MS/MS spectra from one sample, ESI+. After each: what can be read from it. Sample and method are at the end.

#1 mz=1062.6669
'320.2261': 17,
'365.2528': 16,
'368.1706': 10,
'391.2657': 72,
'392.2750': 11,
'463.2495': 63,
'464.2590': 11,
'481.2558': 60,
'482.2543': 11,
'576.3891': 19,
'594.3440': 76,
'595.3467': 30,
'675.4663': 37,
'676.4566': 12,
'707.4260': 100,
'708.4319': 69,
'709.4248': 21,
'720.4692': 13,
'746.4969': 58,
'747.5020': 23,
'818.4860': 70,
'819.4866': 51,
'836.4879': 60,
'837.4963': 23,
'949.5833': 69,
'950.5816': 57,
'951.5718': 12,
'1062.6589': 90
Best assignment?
Likely formula C52H93N7O14 ([M+Na]+, ion C52H93N7NaO14+). This scan alone may not settle the call. Confidence 0.73. Retention 2.5 min.
Annotated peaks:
- 1062.6589 C52H93N7NaO14+ (precursor)
- 320.2261 C13H30N5O4+

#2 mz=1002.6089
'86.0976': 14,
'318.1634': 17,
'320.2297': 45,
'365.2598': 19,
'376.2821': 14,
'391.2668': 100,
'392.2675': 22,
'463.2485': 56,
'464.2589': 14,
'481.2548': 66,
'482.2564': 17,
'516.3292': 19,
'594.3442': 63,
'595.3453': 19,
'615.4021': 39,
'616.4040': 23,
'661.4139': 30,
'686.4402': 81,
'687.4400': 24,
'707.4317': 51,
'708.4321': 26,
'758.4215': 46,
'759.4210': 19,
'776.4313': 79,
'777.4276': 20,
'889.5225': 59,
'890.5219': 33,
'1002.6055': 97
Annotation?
Tentatively CC(C)CCCCCCC1CC(=O)NC(CCC(=O)O)C(=O)NC(CC(C)C)C(=O)NC(CC(C)C)C(=O)NC(C(C)C)C(=O)NC(CC(=O)O)C(=O)NC(CC(C)C)C(=O)NC(C(C)C)C(=O)O1 or a related isomer (C49H85N7O13, [M+Na]+). Likely class: Peptidomimetics. Confidence 0.52. Retention 2.5 min.
Annotated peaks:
- 1002.6055 C49H85N7NaO13+ (precursor)
- 86.0976 C5H12N+

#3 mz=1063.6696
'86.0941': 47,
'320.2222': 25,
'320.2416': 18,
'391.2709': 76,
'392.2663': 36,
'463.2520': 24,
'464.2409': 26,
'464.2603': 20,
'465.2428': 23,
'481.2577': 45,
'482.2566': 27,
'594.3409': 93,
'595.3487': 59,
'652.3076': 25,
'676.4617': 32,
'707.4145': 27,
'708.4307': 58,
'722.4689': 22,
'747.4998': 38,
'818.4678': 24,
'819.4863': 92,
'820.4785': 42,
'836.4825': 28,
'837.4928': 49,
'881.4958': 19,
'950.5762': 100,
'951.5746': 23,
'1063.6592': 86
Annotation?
Likely formula C52H93N7O14 ([M+Na]+, ion C52H93N7NaO14+). What was isolated is the M+1 isotope of that ion. Confidence 0.73. Retention 2.5 min.

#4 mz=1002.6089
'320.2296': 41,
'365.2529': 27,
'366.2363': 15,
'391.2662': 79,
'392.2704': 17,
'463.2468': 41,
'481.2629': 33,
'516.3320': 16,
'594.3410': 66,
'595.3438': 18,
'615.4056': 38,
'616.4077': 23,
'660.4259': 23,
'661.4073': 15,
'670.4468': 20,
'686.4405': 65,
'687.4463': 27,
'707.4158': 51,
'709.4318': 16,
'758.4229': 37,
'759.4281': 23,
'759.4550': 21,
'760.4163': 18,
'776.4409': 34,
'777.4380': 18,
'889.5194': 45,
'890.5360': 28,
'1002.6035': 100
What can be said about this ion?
Tentatively CC(C)CCCCCCC1CC(=O)NC(CCC(=O)O)C(=O)NC(CC(C)C)C(=O)NC(CC(C)C)C(=O)NC(C(C)C)C(=O)NC(CC(=O)O)C(=O)NC(CC(C)C)C(=O)NC(C(C)C)C(=O)O1 or a related isomer (C49H85N7O13, [M+Na]+). Likely class: Peptidomimetics. Confidence 0.52. Retention 2.5 min.

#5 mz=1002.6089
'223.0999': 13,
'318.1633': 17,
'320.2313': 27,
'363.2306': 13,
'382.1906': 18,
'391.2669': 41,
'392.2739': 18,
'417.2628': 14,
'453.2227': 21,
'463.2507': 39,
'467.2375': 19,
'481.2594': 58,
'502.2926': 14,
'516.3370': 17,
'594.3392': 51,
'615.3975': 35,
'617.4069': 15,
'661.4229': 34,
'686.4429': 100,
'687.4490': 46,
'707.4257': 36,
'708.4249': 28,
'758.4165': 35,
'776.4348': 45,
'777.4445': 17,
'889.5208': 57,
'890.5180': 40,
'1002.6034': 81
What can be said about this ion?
Tentatively CC(C)CCCCCCC1CC(=O)NC(CCC(=O)O)C(=O)NC(CC(C)C)C(=O)NC(CC(C)C)C(=O)NC(C(C)C)C(=O)NC(CC(=O)O)C(=O)NC(CC(C)C)C(=O)NC(C(C)C)C(=O)O1 or a related isomer (C49H85N7O13, [M+Na]+). Likely class: Peptidomimetics. This scan alone may not settle the call. Confidence 0.52. Retention 2.6 min.

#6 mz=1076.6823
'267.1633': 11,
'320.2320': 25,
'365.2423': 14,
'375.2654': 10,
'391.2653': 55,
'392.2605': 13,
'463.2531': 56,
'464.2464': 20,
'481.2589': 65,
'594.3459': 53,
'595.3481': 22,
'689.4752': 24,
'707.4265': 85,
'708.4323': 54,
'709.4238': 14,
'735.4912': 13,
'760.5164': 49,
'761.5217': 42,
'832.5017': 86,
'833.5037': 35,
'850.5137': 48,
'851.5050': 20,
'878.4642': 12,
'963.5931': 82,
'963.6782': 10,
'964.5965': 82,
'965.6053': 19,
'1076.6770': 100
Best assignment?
Likely formula C53H95N7O14 ([M+Na]+, ion C53H95N7NaO14+). Confidence 0.86. Retention 2.6 min.
Annotated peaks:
- 1076.6770 C53H95N7NaO14+ (precursor)
- 878.4642 C41H69N5NaO14+ loss of C12H26N2
- 267.1633 C9H23N4O5+

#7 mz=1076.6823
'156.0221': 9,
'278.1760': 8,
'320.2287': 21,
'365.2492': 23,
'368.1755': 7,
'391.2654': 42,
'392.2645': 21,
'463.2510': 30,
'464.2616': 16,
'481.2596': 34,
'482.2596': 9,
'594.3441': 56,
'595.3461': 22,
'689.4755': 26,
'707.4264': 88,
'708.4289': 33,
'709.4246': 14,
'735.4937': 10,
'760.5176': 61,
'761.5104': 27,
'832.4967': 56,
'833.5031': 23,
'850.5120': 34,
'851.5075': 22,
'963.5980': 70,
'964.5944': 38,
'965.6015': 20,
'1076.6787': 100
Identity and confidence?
Likely formula C53H95N7O14 ([M+Na]+, ion C53H95N7NaO14+). Confidence 0.86. Retention 2.6 min.
Annotated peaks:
- 1076.6787 C53H95N7NaO14+ (precursor)
- 278.1760 C16H24NO3+

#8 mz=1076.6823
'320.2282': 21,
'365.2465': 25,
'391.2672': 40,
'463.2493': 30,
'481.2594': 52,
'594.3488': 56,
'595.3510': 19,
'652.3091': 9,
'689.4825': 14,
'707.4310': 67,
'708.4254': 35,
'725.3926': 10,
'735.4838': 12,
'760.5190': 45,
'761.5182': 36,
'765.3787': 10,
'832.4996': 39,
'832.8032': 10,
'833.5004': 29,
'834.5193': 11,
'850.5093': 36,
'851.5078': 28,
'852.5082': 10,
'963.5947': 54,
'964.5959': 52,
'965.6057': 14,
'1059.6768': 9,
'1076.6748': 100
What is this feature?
Likely formula C53H95N7O14 ([M+Na]+, ion C53H95N7NaO14+). Confidence 0.86. Retention 2.6 min.

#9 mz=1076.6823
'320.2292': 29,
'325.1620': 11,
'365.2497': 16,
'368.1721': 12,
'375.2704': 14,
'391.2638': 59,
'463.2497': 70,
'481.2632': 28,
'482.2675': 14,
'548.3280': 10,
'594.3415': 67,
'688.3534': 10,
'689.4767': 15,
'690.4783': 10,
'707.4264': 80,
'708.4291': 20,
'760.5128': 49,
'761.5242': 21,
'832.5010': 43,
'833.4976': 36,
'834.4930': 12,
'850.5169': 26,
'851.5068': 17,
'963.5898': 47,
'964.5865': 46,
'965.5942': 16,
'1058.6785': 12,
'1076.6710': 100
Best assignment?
Likely formula C53H95N7O14 ([M+Na]+, ion C53H95N7NaO14+). Confidence 0.85. Retention 2.6 min.
Annotated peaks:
- 1076.6710 C53H95N7NaO14+ (precursor)
- 1058.6785 C53H93N7NaO13+ loss of H2O

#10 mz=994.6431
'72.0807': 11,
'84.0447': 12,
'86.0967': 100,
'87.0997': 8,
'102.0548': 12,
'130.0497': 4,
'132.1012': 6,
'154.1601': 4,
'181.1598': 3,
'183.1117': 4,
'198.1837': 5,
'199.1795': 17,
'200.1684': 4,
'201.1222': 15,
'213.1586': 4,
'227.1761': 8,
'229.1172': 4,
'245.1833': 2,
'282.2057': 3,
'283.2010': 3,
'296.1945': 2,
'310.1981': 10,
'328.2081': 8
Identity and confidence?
Likely formula C50H87N7O13 ([M+H]+, ion C50H88N7O13+). Likely class: Peptidomimetics. Confidence 0.94. Retention 2.6 min.
Annotated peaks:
- 227.1761 C12H23N2O2+
- 201.1222 C9H17N2O3+
- 199.1795 C11H23N2O+
- 198.1837 C12H24NO+
- 132.1012 C6H14NO2+
- 130.0497 C5H8NO3+
- 102.0548 C4H8NO2+
- 86.0967 C5H12N+
- 84.0447 C4H6NO+
- 72.0807 C4H10N+
Chance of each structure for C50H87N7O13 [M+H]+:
- CCCCCCCCCC1CC(=O)NC(CCC(=O)O)C(=O)NC(CC(C)C)C(=O)NC(CC(C)C)C(=O)NC(C(C)C)C(=O)NC(CC(=O)O)C(=O)NC(CC(C)C)C(=O)NC(CC(C)C)C(=O)O1: 23%
- Lipopeptide NO, CC(C)CCCCCCC1CC(=O)NC(CCC(=O)O)C(=O)NC(CC(C)C)C(=O)NC(CC(C)C)C(=O)NC(C(C)C)C(=O)NC(CC(=O)O)C(=O)NC(CC(C)C)C(=O)NC(CC(C)C)C(=O)O1: 20%
- other: 57%

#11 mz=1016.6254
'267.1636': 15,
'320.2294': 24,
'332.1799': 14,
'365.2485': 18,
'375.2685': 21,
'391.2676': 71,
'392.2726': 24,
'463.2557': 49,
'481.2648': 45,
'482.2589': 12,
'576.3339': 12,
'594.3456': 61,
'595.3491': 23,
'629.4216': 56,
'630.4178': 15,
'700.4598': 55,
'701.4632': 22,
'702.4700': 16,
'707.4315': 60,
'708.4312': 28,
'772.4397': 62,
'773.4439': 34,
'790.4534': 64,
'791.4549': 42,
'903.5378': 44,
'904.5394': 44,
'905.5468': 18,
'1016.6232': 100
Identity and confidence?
Likely formula C50H87N7O13 ([M+Na]+, ion C50H87N7NaO13+). Likely class: Peptidomimetics. Confidence 0.90. Retention 2.6 min.
Annotated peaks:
- 1016.6232 C50H87N7NaO13+ (precursor)
- 267.1636 C9H23N4O5+

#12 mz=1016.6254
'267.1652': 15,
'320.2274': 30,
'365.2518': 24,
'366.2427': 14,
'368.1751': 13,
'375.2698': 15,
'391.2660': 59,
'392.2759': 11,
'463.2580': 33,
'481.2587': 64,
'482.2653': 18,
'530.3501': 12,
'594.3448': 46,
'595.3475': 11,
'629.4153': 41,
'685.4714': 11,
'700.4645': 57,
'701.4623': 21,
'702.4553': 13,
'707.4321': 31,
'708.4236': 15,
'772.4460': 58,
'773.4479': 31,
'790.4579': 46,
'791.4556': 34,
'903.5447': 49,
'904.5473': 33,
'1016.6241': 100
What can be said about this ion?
Likely formula C50H87N7O13 ([M+Na]+, ion C50H87N7NaO13+). Likely class: Peptidomimetics. Confidence 0.89. Retention 2.6 min.

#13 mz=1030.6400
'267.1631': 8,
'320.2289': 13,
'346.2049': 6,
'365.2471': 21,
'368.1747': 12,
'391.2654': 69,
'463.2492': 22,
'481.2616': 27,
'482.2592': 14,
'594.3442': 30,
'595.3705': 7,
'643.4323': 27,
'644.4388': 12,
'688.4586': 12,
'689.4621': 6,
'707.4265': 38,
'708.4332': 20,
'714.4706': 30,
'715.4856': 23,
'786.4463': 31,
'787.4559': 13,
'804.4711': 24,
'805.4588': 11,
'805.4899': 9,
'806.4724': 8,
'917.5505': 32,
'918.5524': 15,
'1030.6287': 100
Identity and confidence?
Tentatively Digyalipopeptide A, CC(C)CCCCCCCCCC1CC(=O)NC(CCC(=O)O)C(=O)NC(C(C)C)C(=O)NC(CC(=O)O)C(=O)NC(CC(C)C)C(=O)NC(C(C)C)C(=O)NC(CC(C)C)C(=O)NC(C(C)C)C(=O)O1 or a related isomer (C51H89N7O13, [M+Na]+). Confidence 0.51. Retention 2.7 min.
Annotated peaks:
- 1030.6287 C51H89N7NaO13+ (precursor)
- 267.1631 C9H23N4O5+

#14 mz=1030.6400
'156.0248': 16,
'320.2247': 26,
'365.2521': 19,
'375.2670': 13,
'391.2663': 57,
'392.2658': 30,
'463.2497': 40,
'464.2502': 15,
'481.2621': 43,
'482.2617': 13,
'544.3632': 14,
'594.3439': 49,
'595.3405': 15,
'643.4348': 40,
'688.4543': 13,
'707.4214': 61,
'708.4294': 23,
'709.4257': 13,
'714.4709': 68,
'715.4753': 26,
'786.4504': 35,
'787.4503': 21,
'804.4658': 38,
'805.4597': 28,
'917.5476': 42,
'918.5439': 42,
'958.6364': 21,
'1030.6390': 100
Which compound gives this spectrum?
Likely formula C51H89N7O13 ([M+Na]+, ion C51H89N7NaO13+). Confidence 0.91. Retention 2.7 min.
Chance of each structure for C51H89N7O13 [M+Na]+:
- Surfactin A, CC(C)CCCCCCCC1CC(=O)NC(CCC(=O)O)C(=O)NC(CC(C)C)C(=O)NC(CC(C)C)C(=O)NC(C(C)C)C(=O)NC(CC(=O)O)C(=O)NC(CC(C)C)C(=O)NC(CC(C)C)C(=O)O1: 4%
- CCC(C)C1NC(=O)C(CC(C)C)NC(=O)C(CC(=O)O)NC(=O)C(C(C)C)NC(=O)C(CC(C)C)NC(=O)C(CC(C)C)NC(=O)C(CCC(=O)O)NC(=O)CC(CCCCCCCC(C)C)OC1=O: 4%
- Gageostatin C, CCC(C)CC(C)CCCC=CC(=O)NC(CCC(=O)O)C(=O)NC(CC(C)C)C(=O)NC(CC(C)C)C(=O)NC(C(=O)NC(CC(=O)O)C(=O)NC(CC(C)C)C(=O)NC(CC(C)C)C(=O)O)C(C)C: 3%
- other: 89%

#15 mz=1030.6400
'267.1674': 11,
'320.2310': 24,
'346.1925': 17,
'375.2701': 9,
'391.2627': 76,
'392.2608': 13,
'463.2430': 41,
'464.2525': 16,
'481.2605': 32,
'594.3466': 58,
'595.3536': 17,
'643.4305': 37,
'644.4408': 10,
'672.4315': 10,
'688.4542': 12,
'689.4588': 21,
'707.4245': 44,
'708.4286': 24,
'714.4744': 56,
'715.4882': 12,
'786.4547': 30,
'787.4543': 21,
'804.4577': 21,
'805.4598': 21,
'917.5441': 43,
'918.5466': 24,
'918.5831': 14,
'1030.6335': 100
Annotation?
Tentatively Digyalipopeptide A, CC(C)CCCCCCCCCC1CC(=O)NC(CCC(=O)O)C(=O)NC(C(C)C)C(=O)NC(CC(=O)O)C(=O)NC(CC(C)C)C(=O)NC(C(C)C)C(=O)NC(CC(C)C)C(=O)NC(C(C)C)C(=O)O1 or a related isomer (C51H89N7O13, [M+Na]+). This scan alone may not settle the call. Confidence 0.51. Retention 2.7 min.

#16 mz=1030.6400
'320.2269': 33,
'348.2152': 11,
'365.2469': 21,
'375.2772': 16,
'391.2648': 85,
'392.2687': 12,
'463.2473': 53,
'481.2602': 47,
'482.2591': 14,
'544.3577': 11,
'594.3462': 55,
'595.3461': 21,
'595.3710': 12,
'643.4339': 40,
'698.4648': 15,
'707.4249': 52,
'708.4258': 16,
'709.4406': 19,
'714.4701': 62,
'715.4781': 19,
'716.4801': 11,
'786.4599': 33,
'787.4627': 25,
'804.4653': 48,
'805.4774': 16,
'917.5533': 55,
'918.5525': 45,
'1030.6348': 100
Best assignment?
Tentatively Digyalipopeptide A, CC(C)CCCCCCCCCC1CC(=O)NC(CCC(=O)O)C(=O)NC(C(C)C)C(=O)NC(CC(=O)O)C(=O)NC(CC(C)C)C(=O)NC(C(C)C)C(=O)NC(CC(C)C)C(=O)NC(C(C)C)C(=O)O1 or a related isomer (C51H89N7O13, [M+Na]+). Confidence 0.51. Retention 2.7 min.

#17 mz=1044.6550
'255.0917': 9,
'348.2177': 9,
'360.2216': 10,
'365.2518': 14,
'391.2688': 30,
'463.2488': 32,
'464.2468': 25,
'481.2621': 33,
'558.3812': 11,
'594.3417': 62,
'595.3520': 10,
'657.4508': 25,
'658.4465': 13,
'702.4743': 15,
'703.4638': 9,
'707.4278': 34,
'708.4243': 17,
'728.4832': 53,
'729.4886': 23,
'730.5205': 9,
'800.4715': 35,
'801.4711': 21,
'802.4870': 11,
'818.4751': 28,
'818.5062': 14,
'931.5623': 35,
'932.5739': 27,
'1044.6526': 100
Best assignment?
Likely Surfactin B, CC(C)CCCCCCCCC1CC(=O)NC(CCC(=O)O)C(=O)NC(CC(C)C)C(=O)NC(CC(C)C)C(=O)NC(C(C)C)C(=O)NC(CC(=O)O)C(=O)NC(CC(C)C)C(=O)NC(CC(C)C)C(=O)O1 or a close isomer (C52H91N7O13, [M+Na]+). Likely class: Peptidomimetics. Confidence 0.87. Retention 2.7 min.
Chance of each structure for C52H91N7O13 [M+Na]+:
- CCC(C)C1NC(=O)C(CC(C)C)NC(=O)C(CC(=O)O)NC(=O)C(C(C)C)NC(=O)C(CC(C)C)NC(=O)C(CC(C)C)NC(=O)C(CCC(=O)O)NC(=O)CC(CCCCCCCCC(C)C)OC1=O: 9%
- CCC(C)CCCCCCCC1CC(=O)NC(CCC(=O)O)C(=O)NC(CC(C)C)C(=O)NC(CC(C)C)C(=O)NC(C(C)C)C(=O)NC(CC(=O)O)C(=O)NC(CC(C)C)C(=O)NC(CC(C)C)C(=O)O1: 6%
- Surfactin B, CC(C)CCCCCCCCC1CC(=O)NC(CCC(=O)O)C(=O)NC(CC(C)C)C(=O)NC(CC(C)C)C(=O)NC(C(C)C)C(=O)NC(CC(=O)O)C(=O)NC(CC(C)C)C(=O)NC(CC(C)C)C(=O)O1: 4%
- other: 81%

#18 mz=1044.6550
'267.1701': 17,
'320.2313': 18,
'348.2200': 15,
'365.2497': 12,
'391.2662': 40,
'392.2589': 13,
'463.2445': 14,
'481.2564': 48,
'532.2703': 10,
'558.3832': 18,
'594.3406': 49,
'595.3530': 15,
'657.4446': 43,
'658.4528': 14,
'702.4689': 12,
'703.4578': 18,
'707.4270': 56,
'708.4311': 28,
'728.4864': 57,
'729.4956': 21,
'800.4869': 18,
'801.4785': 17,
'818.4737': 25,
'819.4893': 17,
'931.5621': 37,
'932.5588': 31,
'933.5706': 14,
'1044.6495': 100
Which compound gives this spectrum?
Likely Surfactin B, CC(C)CCCCCCCCC1CC(=O)NC(CCC(=O)O)C(=O)NC(CC(C)C)C(=O)NC(CC(C)C)C(=O)NC(C(C)C)C(=O)NC(CC(=O)O)C(=O)NC(CC(C)C)C(=O)NC(CC(C)C)C(=O)O1 or a close isomer (C52H91N7O13, [M+Na]+). Likely class: Peptidomimetics. Confidence 0.87. Retention 2.7 min.
Chance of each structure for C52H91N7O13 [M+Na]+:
- CCC(C)C1NC(=O)C(CC(C)C)NC(=O)C(CC(=O)O)NC(=O)C(C(C)C)NC(=O)C(CC(C)C)NC(=O)C(CC(C)C)NC(=O)C(CCC(=O)O)NC(=O)CC(CCCCCCCCC(C)C)OC1=O: 9%
- CCC(C)CCCCCCCC1CC(=O)NC(CCC(=O)O)C(=O)NC(CC(C)C)C(=O)NC(CC(C)C)C(=O)NC(C(C)C)C(=O)NC(CC(=O)O)C(=O)NC(CC(C)C)C(=O)NC(CC(C)C)C(=O)O1: 6%
- Surfactin B, CC(C)CCCCCCCCC1CC(=O)NC(CCC(=O)O)C(=O)NC(CC(C)C)C(=O)NC(CC(C)C)C(=O)NC(C(C)C)C(=O)NC(CC(=O)O)C(=O)NC(CC(C)C)C(=O)NC(CC(C)C)C(=O)O1: 4%
- other: 81%

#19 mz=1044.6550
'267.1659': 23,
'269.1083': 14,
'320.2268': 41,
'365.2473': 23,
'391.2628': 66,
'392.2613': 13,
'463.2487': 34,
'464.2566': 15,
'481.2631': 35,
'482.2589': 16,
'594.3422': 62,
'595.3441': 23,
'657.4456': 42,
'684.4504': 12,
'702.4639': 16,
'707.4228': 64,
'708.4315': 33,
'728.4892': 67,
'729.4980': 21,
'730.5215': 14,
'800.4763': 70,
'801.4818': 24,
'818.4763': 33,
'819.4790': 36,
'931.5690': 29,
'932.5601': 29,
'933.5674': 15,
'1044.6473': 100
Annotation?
Likely Surfactin B, CC(C)CCCCCCCCC1CC(=O)NC(CCC(=O)O)C(=O)NC(CC(C)C)C(=O)NC(CC(C)C)C(=O)NC(C(C)C)C(=O)NC(CC(=O)O)C(=O)NC(CC(C)C)C(=O)NC(CC(C)C)C(=O)O1 or a close isomer (C52H91N7O13, [M+Na]+). Likely class: Peptidomimetics. Confidence 0.88. Retention 2.8 min.
Chance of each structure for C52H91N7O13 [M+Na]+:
- CCC(C)C1NC(=O)C(CC(C)C)NC(=O)C(CC(=O)O)NC(=O)C(C(C)C)NC(=O)C(CC(C)C)NC(=O)C(CC(C)C)NC(=O)C(CCC(=O)O)NC(=O)CC(CCCCCCCCC(C)C)OC1=O: 9%
- CCC(C)CCCCCCCC1CC(=O)NC(CCC(=O)O)C(=O)NC(CC(C)C)C(=O)NC(CC(C)C)C(=O)NC(C(C)C)C(=O)NC(CC(=O)O)C(=O)NC(CC(C)C)C(=O)NC(CC(C)C)C(=O)O1: 6%
- Surfactin B, CC(C)CCCCCCCCC1CC(=O)NC(CCC(=O)O)C(=O)NC(CC(C)C)C(=O)NC(CC(C)C)C(=O)NC(C(C)C)C(=O)NC(CC(=O)O)C(=O)NC(CC(C)C)C(=O)NC(CC(C)C)C(=O)O1: 4%
- other: 81%

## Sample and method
Species: Antarctic bacteria
Mass spectrometer: Agilent QTOF
Medium: M2
Study: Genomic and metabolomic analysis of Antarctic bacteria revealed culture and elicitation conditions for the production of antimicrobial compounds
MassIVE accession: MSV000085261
